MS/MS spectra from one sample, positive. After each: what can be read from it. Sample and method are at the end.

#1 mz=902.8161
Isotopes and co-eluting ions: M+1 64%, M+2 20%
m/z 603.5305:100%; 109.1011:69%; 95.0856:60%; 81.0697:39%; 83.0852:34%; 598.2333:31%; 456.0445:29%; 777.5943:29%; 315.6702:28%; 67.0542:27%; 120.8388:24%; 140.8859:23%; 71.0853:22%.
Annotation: Ion formula C57H108NO6+; adduct and structure open. RT = 873 s

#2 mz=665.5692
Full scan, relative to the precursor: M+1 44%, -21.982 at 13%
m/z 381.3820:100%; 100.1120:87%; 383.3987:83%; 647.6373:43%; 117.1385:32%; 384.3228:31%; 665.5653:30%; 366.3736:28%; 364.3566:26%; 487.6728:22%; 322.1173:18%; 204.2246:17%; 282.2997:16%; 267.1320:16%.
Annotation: Small ions: 117.1385 C6H17N2+, 100.1120 C6H14N+. No formula scored well. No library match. RT = 874 s

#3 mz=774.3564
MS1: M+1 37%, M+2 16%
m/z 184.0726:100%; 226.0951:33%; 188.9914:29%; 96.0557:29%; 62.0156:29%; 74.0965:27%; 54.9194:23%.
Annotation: Small ions: 96.0557 C4H6N3+, 74.0965 C4H12N+. No formula scored well. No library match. RT = 874 s

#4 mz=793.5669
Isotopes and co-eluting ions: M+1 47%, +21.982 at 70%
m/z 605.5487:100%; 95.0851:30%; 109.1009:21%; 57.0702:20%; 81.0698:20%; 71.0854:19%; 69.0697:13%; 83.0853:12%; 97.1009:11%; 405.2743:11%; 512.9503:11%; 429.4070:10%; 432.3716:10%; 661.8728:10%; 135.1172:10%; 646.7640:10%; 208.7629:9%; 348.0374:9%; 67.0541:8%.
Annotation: Small ions: 135.1172 C10H15+, 109.1009 C8H13+, 97.1009 C7H13+, 95.0851 C7H11+, 83.0853 C6H11+, 81.0698 C6H9+, 71.0854 C5H11+, 69.0697 C5H9+, 67.0541 C5H7+, 57.0702 C4H9+. No formula scored well. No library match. RT = 870 s

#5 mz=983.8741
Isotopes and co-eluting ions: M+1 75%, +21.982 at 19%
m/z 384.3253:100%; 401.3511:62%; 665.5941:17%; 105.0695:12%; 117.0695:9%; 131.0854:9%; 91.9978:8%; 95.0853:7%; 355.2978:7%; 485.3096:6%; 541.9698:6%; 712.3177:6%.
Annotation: Small ions: 131.0854 C10H11+, 117.0695 C9H9+, 105.0695 C8H9+, 95.0853 C7H11+. No formula scored well. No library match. RT = 873 s

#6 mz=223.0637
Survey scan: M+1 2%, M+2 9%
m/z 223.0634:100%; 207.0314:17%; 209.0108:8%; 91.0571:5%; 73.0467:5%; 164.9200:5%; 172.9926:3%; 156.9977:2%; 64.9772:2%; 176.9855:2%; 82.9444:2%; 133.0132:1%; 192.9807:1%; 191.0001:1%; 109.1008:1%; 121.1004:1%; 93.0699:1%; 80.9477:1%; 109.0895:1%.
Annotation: Likely siloxane background ion. Estimated probability 0.95. RT = 864 s

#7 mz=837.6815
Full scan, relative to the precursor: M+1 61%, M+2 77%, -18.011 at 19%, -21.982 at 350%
m/z 654.6149:100%; 146.9817:42% C2H5NaO4P+; 778.5989:32%; 86.0961:29% C5H12N+; 837.6936:24%; 747.4902:14%; 211.0074:10%; 483.8979:9%; 118.9865:9% CH5NaO3P+; 259.2013:9% C13H27N2O3+; 59.9578:7%.
Annotation: Probably SM 42:1;O2, C47H95N2O6P, as [M+Na]+. Estimated probability 0.82. RT = 867 s

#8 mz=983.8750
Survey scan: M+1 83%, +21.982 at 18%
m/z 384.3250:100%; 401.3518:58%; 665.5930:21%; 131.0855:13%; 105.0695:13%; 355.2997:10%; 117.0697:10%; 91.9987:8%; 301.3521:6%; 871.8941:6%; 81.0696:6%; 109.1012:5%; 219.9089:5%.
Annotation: Small ions: 131.0855 C10H11+, 117.0697 C9H9+, 105.0695 C8H9+, 81.0696 C6H9+. No formula scored well. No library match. RT = 866 s

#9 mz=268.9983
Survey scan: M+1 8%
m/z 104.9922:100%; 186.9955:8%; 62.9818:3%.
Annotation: Probably not a sample metabolite as such: salt cluster ion, C6H9O6Na4+. Estimated probability 0.97. RT = 865 s

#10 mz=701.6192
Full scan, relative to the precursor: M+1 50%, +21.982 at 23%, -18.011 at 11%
m/z 384.3251:100% C26H42NO+; 401.3518:47% C26H45N2O+; 105.0698:24% C8H9+; 355.2990:18% C25H39O+; 619.5265:17%; 117.0696:16% C9H9+; 131.0850:15% C10H11+; 665.5894:7%; 145.1006:7% C11H13+; 104.9922:5%; 367.2971:4%; 187.1486:4%; 201.1634:3%; 157.1011:3%; 122.0964:3%; 234.9903:2%; 159.1161:2%; 173.1327:2%; 114.8739:2%.
Annotation: Best ion formula, uncertain: C44H81N2O4+. Likely class: Fatty Acyls. Estimated probability 0.67. RT = 864 s.
Ranked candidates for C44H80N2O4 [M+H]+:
- CCCCCCC(O)CCCCCCCCCCC(=O)NCc1cccc(CNC(=O)CCCCCCCCCCC(O)CCCCCC)c1, p=0.47
- something else, p=0.53

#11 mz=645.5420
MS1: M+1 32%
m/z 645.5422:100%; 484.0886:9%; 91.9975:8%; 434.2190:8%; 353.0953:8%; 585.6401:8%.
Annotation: Ion formula C39H74NaO5+; adduct and structure open. This ion alone may not settle the call. RT = 871 s

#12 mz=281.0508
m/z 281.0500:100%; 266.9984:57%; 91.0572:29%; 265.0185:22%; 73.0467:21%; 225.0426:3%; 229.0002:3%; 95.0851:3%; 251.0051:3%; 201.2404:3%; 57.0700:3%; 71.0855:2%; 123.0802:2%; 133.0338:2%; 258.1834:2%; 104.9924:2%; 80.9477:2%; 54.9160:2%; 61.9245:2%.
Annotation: Likely siloxane background ion. Estimated probability 0.95. RT = 875 s

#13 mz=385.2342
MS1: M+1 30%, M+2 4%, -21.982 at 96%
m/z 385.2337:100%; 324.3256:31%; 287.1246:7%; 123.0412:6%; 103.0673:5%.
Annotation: Best ion formula, uncertain: C22H34NaO4+. RT = 869 s

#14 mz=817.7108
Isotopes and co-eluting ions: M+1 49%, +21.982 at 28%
m/z 184.0731:100% C5H15NO4P+; 86.0963:8% C5H12N+; 124.9998:3%.
Annotation: Ion C47H98N2O6P+, likely [M+H]+ of C47H97N2O6P; structure open. Likely class: Sphingolipids. Estimated probability 0.89. RT = 871 s

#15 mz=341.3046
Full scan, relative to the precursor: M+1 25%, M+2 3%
m/z 341.3043:100% C21H41O3+ (precursor); 57.0701:76% C4H9+; 71.0855:64% C5H11+; 85.1011:42% C6H13+; 95.0855:42% C7H11+; 299.0606:30%; 57.0336:23% C3H5O+; 69.0698:21% C5H9+; 81.0697:19% C6H9+; 83.0853:18% C6H11+; 97.1012:15% C7H13+; 109.1010:14% C8H13+; 283.0690:12%; 91.9982:11%; 91.0573:11%; 285.2768:8%; 123.1164:8% C9H15+; 296.2938:8%; 67.0542:7% C5H7+; 73.0466:7%; 111.1159:6% C8H15+; 137.0581:5%; 168.8017:5%; 196.9150:5%; 89.0597:5%; 93.0594:5%; 67.9989:5%; 55.0541:4% C4H7+.
Annotation: Probably MG 18:0, C21H42O4, as [M+H-H2O]+. Estimated probability 0.90. RT = 875 s

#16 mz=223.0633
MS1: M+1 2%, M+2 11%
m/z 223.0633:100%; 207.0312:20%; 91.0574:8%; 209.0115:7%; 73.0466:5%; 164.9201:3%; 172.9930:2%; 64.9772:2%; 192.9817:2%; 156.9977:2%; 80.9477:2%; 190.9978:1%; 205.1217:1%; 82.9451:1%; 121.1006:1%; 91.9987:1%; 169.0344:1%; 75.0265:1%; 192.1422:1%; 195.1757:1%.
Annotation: Likely siloxane background ion. Estimated probability 0.95. RT = 871 s

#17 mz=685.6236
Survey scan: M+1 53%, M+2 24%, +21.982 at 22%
m/z 386.3412:100% C26H44NO+; 105.0697:52% C8H9+; 384.3257:50% C26H42NO+; 401.3509:14% C26H45N2O+; 403.3682:12% C26H47N2O+; 131.0854:11% C10H11+; 117.0697:9% C9H9+; 355.2988:7% C25H39O+; 122.0963:6% C8H12N+; 145.1009:5% C11H13+; 570.4017:4%; 210.0646:3%; 142.1766:3%; 109.1005:3%.
Annotation: Best ion formula, uncertain: C44H81N2O3+. Estimated probability 0.67. RT = 867 s.
Ranked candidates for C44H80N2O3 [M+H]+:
- CCCCCCCCCCCCCCCCCC(=O)NCc1cccc(CNC(=O)CCCCCCCCCCC(O)CCCCCC)c1, p=0.15
- CCCCCCCCCCCCCCCCCC(=O)NCc1ccc(CNC(=O)CCCCCCCCCCC(O)CCCCCC)cc1 (in silico), p=0.04
- something else, p=0.81

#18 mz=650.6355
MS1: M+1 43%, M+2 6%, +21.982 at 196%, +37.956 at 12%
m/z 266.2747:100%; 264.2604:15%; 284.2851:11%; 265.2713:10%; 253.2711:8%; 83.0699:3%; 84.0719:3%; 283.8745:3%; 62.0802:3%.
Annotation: Best ion formula, uncertain: C42H82NO3+. What was isolated is the M+2 isotope of that ion. RT = 866 s

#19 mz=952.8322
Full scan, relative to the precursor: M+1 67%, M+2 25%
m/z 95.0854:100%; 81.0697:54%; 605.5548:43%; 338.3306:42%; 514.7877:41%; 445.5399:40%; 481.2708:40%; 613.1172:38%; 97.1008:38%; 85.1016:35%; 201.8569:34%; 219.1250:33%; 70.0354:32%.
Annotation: Best ion formula, uncertain: C61H110NO6+. RT = 872 s

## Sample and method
Source: Homo sapiens
MS platform: Thermo Q Exactive Orbitrap
Sample metadata: time: 24 hours; treatment: 13C3 serine tracer; genotype: wild type; material: lung cancer cells; strain: A549; method: reversed phase C18, positive mode
Data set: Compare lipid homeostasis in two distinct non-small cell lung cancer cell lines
